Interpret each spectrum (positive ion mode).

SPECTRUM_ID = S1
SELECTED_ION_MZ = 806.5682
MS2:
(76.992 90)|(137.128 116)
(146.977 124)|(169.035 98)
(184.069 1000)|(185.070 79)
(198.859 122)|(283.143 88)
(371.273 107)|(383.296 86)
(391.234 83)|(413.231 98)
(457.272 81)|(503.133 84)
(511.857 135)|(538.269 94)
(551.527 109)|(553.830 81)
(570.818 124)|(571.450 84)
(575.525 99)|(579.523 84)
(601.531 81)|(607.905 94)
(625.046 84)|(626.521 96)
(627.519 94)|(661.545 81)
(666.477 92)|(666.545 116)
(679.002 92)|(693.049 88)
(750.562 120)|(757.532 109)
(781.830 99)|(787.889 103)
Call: Ion formula probably C46H81NO8P+. Observed at 453 s.

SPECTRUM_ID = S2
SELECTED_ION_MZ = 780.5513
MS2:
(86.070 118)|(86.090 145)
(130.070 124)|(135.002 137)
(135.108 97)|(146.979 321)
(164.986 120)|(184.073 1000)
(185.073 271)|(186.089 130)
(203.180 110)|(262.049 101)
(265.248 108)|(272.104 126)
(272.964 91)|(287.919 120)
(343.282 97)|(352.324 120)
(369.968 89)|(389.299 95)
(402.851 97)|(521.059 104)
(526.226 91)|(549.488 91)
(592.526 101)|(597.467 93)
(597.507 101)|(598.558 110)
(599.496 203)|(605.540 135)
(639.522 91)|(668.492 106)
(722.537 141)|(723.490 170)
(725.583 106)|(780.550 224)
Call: Ion formula probably C44H79NO8P+. Class: Glycerophospholipids. Observed at 454 s.
Peaks: 203.180 = C15H23+ | 343.282 = C20H39O4+ | 549.488 = C35H65O4+ | 592.526 = C37H70NO4+ | 723.490 = C41H72O8P+ (loss of C3H7N) | 780.550 = precursor

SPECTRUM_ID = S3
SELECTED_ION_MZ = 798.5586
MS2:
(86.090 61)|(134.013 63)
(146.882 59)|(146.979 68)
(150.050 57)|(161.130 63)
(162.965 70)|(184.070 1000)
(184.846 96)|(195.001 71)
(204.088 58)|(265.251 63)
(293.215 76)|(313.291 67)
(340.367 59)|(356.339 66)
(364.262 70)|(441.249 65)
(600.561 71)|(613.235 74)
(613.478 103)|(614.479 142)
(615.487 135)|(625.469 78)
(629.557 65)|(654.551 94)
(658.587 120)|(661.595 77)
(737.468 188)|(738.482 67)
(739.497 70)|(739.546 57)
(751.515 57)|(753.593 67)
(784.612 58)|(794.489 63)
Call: Ion formula probably C44H81NO9P+. A better scan would help confirm this. Observed at 494 s.

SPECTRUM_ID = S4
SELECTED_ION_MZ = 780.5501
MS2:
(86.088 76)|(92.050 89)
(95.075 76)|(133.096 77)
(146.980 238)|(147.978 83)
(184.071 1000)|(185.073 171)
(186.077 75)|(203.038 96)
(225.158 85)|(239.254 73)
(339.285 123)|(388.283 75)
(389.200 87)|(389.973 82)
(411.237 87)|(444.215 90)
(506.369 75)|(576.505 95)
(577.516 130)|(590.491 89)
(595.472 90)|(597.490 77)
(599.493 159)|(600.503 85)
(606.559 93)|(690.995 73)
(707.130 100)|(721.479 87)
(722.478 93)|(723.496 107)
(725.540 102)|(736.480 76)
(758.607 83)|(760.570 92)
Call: Tentatively the lipid PC 36:4;O (C44H80NO9P, [M+H-H2O]+). Observed at 471 s.
Peaks: 92.050 = C6H6N+ | 147.978 = C3H3NO4P+ | 388.283 = C24H38NO3+ | 444.215 = C21H35NO7P+ | 576.505 = C33H71NO4P+ | 577.516 = C37H69O4+ | 590.491 = C33H69NO5P+ | 721.479 = C41H70O8P+ (loss of C3H9N) | 722.478 = C40H69NO8P+ (loss of C4H10) | 723.496 = C41H72O8P+ (loss of C3H7N) | 725.540 = C42H78O7P+ (loss of C2HNO)

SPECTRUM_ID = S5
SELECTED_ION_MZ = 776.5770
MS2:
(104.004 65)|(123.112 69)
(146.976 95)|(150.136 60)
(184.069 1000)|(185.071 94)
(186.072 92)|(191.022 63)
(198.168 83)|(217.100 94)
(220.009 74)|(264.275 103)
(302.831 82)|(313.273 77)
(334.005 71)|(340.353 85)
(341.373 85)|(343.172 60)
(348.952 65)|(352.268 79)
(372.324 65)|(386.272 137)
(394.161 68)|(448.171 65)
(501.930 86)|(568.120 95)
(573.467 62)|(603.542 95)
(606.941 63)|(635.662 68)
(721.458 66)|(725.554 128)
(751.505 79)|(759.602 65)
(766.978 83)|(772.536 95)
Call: Ion formula probably C42H83NO9P+. A better scan would help confirm this. Observed at 447 s.

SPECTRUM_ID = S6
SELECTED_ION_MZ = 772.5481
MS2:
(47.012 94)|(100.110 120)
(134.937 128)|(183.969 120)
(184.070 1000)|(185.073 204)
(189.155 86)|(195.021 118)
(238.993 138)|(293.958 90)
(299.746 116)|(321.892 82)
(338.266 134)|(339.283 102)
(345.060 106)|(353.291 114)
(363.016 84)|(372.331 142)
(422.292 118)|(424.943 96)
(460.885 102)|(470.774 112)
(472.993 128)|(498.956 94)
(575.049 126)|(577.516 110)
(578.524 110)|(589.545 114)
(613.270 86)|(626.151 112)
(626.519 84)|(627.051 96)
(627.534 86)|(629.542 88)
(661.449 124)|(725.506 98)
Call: Ion formula probably C42H79NO9P+. Observed at 421 s.

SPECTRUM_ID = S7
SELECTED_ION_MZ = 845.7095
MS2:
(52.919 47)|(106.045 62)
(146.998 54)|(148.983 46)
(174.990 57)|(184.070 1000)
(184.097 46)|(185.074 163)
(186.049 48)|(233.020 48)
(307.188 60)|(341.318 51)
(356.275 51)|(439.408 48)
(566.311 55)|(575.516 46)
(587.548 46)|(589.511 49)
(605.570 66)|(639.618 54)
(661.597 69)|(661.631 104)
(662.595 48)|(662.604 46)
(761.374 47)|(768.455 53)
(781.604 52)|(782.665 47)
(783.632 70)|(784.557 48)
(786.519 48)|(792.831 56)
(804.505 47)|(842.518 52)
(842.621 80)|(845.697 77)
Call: Ion formula probably C48H98N2O7P+. Observed at 511 s.

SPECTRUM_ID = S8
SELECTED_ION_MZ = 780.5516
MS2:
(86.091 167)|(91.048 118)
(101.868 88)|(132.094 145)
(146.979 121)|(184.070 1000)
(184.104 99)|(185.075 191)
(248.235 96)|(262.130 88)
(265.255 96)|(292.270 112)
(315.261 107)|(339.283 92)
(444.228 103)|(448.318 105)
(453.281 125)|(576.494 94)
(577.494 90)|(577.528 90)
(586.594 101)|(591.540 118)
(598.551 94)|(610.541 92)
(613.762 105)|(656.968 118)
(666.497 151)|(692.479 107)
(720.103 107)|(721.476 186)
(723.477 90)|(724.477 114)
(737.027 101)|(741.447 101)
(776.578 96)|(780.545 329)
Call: Ion formula probably C44H79NO8P+. Observed at 443 s.

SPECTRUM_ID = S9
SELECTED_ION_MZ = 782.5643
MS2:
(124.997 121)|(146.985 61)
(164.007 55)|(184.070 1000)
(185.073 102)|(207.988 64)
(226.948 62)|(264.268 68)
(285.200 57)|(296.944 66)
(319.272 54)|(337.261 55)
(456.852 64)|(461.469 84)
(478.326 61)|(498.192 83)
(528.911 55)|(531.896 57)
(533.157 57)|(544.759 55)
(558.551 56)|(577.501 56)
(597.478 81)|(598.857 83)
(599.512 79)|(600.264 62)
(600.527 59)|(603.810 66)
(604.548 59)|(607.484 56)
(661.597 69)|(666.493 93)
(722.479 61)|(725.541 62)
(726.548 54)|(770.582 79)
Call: Ion formula probably C44H81NO8P+. Observed at 439 s.

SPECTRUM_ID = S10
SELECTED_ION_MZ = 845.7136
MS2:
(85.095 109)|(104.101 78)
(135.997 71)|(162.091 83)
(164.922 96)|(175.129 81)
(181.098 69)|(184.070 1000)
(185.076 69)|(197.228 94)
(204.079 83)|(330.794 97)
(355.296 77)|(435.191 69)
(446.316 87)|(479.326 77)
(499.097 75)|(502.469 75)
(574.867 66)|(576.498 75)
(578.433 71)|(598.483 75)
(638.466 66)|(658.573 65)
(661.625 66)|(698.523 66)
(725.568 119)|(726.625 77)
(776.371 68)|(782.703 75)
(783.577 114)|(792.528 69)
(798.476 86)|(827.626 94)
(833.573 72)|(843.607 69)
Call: Ion formula probably C48H98N2O7P+. Observed at 481 s.

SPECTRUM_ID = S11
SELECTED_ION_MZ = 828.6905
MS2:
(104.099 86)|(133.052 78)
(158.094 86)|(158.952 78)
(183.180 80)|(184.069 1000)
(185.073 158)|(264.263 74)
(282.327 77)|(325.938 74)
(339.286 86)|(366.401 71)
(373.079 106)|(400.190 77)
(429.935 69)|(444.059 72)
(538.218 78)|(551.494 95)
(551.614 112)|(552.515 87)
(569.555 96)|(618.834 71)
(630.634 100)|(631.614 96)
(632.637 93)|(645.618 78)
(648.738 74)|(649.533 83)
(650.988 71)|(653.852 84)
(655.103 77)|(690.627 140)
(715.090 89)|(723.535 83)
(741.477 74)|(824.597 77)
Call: Ion formula probably C48H94NO9+. A better scan would help confirm this. Some main peaks are unassigned, so the spectrum may be mixed. Observed at 448 s.

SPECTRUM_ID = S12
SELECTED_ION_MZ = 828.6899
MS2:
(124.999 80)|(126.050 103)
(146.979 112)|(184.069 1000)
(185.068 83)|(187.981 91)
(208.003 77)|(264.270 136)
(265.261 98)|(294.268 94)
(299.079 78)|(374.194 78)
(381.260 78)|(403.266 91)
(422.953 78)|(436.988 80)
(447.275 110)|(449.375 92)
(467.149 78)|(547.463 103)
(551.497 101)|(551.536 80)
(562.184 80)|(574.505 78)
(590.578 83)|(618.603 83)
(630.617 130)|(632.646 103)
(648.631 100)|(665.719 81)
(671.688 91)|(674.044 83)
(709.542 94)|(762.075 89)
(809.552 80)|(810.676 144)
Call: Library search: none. No confident formula. Losses from the precursor: H2O to 810.676. Observed at 447 s.

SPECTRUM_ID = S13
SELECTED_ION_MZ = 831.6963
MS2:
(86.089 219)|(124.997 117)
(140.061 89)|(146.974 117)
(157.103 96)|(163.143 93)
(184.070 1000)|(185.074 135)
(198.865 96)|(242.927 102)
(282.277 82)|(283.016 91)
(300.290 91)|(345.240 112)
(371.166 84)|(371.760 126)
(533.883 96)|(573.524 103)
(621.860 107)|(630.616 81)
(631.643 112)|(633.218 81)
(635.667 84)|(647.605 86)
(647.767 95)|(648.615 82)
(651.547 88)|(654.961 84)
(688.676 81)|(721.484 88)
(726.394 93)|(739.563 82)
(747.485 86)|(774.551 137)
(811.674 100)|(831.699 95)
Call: Ion formula probably C47H96N2O7P+. Observed at 430 s.

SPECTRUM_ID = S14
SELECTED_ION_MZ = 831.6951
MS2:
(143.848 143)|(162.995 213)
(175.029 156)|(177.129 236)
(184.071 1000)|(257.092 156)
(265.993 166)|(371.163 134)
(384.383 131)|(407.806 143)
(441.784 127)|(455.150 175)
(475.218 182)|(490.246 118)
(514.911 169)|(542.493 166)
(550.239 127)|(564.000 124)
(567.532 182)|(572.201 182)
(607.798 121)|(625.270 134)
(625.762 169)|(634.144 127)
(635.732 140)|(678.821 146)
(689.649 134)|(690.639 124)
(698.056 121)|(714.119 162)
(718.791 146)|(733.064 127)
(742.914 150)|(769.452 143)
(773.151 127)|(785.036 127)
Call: Ion formula probably C47H96N2O7P+. A better scan would help confirm this. Observed at 396 s.

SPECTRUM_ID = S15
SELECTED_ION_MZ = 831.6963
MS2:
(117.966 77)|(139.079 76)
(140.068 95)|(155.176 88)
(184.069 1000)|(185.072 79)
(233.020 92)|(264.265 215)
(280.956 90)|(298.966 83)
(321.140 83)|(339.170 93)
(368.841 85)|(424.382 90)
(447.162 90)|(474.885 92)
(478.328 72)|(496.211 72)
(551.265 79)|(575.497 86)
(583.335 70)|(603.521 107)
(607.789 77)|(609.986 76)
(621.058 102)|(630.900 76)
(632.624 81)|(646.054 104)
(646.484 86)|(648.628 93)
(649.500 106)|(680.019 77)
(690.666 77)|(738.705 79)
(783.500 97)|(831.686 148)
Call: Ion formula probably C47H96N2O7P+. Observed at 426 s.

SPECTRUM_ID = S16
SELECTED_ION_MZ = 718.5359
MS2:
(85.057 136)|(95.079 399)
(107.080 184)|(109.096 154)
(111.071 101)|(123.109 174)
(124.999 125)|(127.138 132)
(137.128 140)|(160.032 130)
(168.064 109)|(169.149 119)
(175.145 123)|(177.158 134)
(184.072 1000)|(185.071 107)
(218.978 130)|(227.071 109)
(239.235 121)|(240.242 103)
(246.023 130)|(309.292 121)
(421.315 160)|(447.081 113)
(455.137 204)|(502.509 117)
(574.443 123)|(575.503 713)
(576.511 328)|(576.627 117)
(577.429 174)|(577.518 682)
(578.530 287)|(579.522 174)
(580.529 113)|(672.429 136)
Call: Ion formula probably C39H77NO8P+. Class: Glycerophospholipids. Observed at 438 s.
Peaks: 124.999 = C2H6O4P+ | 168.064 = C8H10NO3+ | 227.071 = C14H11O3+ | 239.235 = C16H31O+ | 575.503 = C37H67O4+ | 576.511 = C33H71NO4P+ | 577.518 = C37H69O4+ | 578.530 = C33H73NO4P+ | 580.529 = C36H70NO4+

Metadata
MS platform: maXis
Run type: blank
Dataset: 3D WinCF Tubes
